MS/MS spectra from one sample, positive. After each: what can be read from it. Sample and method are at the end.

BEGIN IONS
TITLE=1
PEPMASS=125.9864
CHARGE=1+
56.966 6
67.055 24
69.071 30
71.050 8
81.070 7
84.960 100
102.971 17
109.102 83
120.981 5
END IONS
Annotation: Likely calcium adduct ion: CaC3H4NO2+. Elutes at 170 s.

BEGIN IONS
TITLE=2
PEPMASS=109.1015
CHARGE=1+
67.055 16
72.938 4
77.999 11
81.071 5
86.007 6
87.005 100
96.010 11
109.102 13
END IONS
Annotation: The ion is C8H13+. A better scan would help confirm this. Much of the strong signal is not assigned to this ion. Elutes at 169 s.

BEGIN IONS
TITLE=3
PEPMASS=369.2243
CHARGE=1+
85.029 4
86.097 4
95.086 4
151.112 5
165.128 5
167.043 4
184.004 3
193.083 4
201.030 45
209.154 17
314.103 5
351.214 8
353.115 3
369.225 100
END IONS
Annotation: Ion formula probably C18H34NaO6+. A better scan would help confirm this. Elutes at 169 s.

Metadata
Source: Homo sapiens
MS platform: Q Exactive
Study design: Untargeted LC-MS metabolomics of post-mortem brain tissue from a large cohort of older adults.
Run details: material: brain tissue
Data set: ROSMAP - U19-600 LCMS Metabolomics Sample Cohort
